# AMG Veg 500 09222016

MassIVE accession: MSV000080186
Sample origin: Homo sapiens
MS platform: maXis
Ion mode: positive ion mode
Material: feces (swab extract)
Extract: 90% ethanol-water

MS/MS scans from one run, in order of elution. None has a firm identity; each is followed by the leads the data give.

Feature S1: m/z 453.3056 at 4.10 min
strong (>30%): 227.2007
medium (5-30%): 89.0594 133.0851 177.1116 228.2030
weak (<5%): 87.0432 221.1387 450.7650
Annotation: Fragments with one fitting formula: 133.0851 C6H13O3+, 89.0594 C4H9O2+. Commonly read as 133.0851 (polyethylene glycol unit), 89.0594 (polyethylene glycol unit), though other structures fit. No confident formula. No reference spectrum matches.

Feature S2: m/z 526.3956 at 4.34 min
strong (>30%): 227.2003 [C14H27O2+]
medium (5-30%): 228.2034
weak (<5%): 89.0598 509.3702
Annotation: [M+NH4]+ of C26H52O9; probably CCCCCCCCCCCC(=O)OCCOCCOCCOCCOCCOCCOCCO or a near isomer. Likely class: Fatty Acyls. Estimated probability 0.73.
Ranked candidates for C26H52O9 [M+NH4]+: CCCCCCCCCCCC(=O)OCCOCCOCCOCCOCCOCCOCCO: 73% | none of these: 27%

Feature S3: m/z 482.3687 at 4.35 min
strong (>30%): 227.2002 [C14H27O2+]
medium (5-30%): 228.2039
weak (<5%): 465.3433
Annotation: [M+NH4]+ of C24H48O8; probably CCCCCCCCCCCC(=O)OCCOCCOCCOCCOCCOCCO or a near isomer. Estimated probability 0.77.
Ranked candidates for C24H48O8 [M+NH4]+: CCCCCCCCCCCC(=O)OCCOCCOCCOCCOCCOCCO: 77% | none of these: 23%

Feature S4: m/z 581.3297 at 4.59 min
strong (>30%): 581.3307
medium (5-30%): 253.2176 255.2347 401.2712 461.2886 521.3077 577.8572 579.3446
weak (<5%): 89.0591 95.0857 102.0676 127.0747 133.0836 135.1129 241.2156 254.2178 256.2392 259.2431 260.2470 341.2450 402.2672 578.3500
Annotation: Best ion formula, uncertain: C26H54NaO10S+. This spectrum alone may not be enough to confirm it.

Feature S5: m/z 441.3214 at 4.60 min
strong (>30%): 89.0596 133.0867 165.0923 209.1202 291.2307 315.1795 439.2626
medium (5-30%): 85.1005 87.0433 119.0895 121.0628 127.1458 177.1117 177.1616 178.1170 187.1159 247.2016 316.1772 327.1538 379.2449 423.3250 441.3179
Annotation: Ion formula C25H45O6+; adduct and structure open. A better scan would help confirm this.

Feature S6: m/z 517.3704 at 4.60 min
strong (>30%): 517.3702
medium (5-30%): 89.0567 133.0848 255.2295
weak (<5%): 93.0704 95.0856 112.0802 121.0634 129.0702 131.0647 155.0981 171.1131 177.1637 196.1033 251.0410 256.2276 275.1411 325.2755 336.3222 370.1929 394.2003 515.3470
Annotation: Ion formula C26H54NaO8+; adduct and structure open. This ion alone may not settle the call.

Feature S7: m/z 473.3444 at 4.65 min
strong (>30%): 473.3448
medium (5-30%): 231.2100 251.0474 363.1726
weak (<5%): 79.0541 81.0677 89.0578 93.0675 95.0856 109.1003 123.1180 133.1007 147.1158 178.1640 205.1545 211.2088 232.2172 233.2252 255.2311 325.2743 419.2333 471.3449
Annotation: Fragments with one fitting formula: 147.1158 C11H15+, 133.1007 C10H13+, 109.1003 C8H13+, 95.0856 C7H11+, 79.0541 C6H7+. No confident formula. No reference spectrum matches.

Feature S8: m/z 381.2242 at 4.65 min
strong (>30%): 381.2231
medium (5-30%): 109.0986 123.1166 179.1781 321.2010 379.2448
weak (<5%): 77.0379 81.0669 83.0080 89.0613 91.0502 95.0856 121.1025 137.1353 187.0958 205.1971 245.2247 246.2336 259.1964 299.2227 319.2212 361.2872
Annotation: Best ion formula, uncertain: C19H34NaO6+.

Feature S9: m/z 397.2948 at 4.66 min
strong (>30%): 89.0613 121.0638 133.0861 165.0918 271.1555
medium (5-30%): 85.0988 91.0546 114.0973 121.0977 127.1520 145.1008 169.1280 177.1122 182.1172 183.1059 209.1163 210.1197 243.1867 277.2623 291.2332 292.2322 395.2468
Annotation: Ion formula C23H41O5+; adduct and structure open. A better scan would help confirm this.

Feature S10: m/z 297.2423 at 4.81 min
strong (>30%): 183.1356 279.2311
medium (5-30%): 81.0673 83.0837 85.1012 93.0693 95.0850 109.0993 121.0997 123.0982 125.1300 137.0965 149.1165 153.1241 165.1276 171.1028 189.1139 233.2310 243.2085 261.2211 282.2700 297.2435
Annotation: Ion formula C18H33O3+; adduct and structure open.

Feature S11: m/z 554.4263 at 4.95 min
strong (>30%): 255.2314 [C16H31O2+]
medium (5-30%): 256.2350 537.4011
weak (<5%): 89.0598 133.0852 [C6H13O3+]
Annotation: [M+NH4]+ of C28H56O9; probably CCCCCCCCCCCCCC(=O)OCCOCCOCCOCCOCCOCCOCCO or a near isomer. Estimated probability 0.74.
Ranked candidates for C28H56O9 [M+NH4]+: CCCCCCCCCCCCCC(=O)OCCOCCOCCOCCOCCOCCOCCO: 74% | none of these: 26%

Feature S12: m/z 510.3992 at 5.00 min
strong (>30%): 255.2316 [C16H31O2+]
medium (5-30%): 256.2347
weak (<5%): 493.3715 [C26H53O8+ (NH3 lost)]
Annotation: Tentatively CCCCCCCCCCCCCC(=O)OCCOCCOCCOCCOCCOCCO or a related isomer (C26H52O8, [M+NH4]+). Estimated probability 0.60.
Ranked candidates for C26H52O8 [M+NH4]+: CCCCCCCCCCCCCC(=O)OCCOCCOCCOCCOCCOCCO: 60% | none of these: 40%

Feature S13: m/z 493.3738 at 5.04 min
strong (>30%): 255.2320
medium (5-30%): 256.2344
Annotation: Ion formula C26H53O8+; adduct and structure open.

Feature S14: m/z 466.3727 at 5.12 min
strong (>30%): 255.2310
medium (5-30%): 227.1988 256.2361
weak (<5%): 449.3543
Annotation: Formula candidates: C24H52NO7+ (score 0.24, explains 37%). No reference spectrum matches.

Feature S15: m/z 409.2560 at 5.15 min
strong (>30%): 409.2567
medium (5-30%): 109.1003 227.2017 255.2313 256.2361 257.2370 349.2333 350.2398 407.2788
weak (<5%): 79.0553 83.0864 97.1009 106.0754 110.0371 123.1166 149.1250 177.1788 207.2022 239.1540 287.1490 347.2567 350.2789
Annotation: Best ion formula, uncertain: C21H38NaO6+.

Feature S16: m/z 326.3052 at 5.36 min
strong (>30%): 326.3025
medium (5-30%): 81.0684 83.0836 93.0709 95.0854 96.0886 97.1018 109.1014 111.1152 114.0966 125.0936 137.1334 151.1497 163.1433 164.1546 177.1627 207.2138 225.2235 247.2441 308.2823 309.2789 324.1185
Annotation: Likely formula C20H39NO2 ([M+H]+, ion C20H40NO2+).

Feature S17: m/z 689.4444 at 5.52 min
strong (>30%): 689.4447 [precursor]
weak (<5%): 89.0593 [C4H9O2+] 144.0771 231.0821 [C8H16NaO6+] 275.1105 [C12H19O7+] 283.2592 284.2628 319.1338 363.1623 407.1886 408.1930 451.2105 631.4384 632.4446 633.4421 645.4097 685.7634 687.4523
Annotation: [M+Na]+ of C34H66O12; probably CCCCCCCCCCCCCCCC(=O)OCCOCCOCCOCCOCCOCCOCCOCCOCC(=O)O or a near isomer. Estimated probability 0.72.
Ranked candidates for C34H66O12 [M+Na]+: CCCCCCCCCCCCCCCC(=O)OCCOCCOCCOCCOCCOCCOCCOCCOCC(=O)O: 72% | none of these: 28%

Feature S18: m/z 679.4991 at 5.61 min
strong (>30%): 309.2787 [C20H37O2+]
medium (5-30%): 89.0595 [C4H9O2+] 133.0853 [C6H13O3+] 310.2819
weak (<5%): 177.1118 676.4701
Annotation: Best ion formula, uncertain: C36H71O11+. This ion alone may not settle the call. Estimated probability 0.65.

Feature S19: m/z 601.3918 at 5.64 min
strong (>30%): 601.3923 [precursor]
medium (5-30%): 543.3851
weak (<5%): 283.2638 285.2684 311.2961 312.2990 319.1349 [C12H24NaO8+] 363.1626 364.1623 544.3909 557.3499 599.4042
Annotation: [M+Na]+ of C30H58O10; probably CCCCCCCCCCCCCCCC(=O)OCCOCCOCCOCCOCCOCCOCC(=O)O or a near isomer. Estimated probability 0.73.
Ranked candidates for C30H58O10 [M+Na]+: CCCCCCCCCCCCCCCC(=O)OCCOCCOCCOCCOCCOCCOCC(=O)O: 73% | none of these: 27%

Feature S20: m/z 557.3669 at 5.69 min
strong (>30%): 557.3666 [precursor]
medium (5-30%): 319.1367 [C14H23O8+]
weak (<5%): 261.1321 [C12H21O6+] 275.1110 [C12H19O7+] 283.2639 284.2668 301.1255 [C12H22NaO7+] 311.2961 312.3017 320.1418 499.3617 [C28H51O7+ (H3NaO2 lost)] 500.3646 513.3384
Annotation: [M+Na]+ of C28H54O9; probably CCCCCCCCCCCCCCCC(=O)OCCOCCOCCOCCOCCOCC(=O)O or a near isomer. Estimated probability 0.74.
Ranked candidates for C28H54O9 [M+Na]+: CCCCCCCCCCCCCCCC(=O)OCCOCCOCCOCCOCCOCC(=O)O: 74% | none of these: 26%

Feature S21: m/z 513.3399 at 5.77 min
strong (>30%): 513.3391 [precursor]
medium (5-30%): 275.1094 [C10H20NaO7+]
weak (<5%): 217.1063 [C10H17O5+] 231.0831 [C8H16NaO6+] 276.1136 283.2603 311.2941 [C20H39O2+] 312.2997 455.3354 [C26H47O6+ (H3NaO2 lost)] 456.3422
Annotation: [M+Na]+ of C26H50O8; probably CCCCCCCCCCCCCCCC(=O)OCCOCCOCCOCCOCC(=O)O or a near isomer. This ion alone may not settle the call. Estimated probability 0.73.

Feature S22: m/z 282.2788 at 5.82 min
strong (>30%): 282.2793 [precursor]
medium (5-30%): 83.0854 [C6H11+] 93.0700 [C7H9+] 95.0848 [C7H11+] 97.0638 [C6H9O+] 97.1000 [C7H13+] 100.0748 [C5H10NO+] 109.0999 [C8H13+] 111.0808 [C7H11O+] 114.0918 [C6H12NO+] 121.1018 125.0984 128.1041 135.1149 142.1218 [C8H16NO+] 149.1308 156.1390 247.2413 [C18H31+ (H2O + NH3 lost)] 265.2516 [C18H33O+ (NH3 lost)]
weak (<5%): 81.0690 [C6H9+] 177.1618 248.2433
Annotation: Likely formula C18H35NO ([M+H]+, ion C18H36NO+). Estimated probability 0.73.
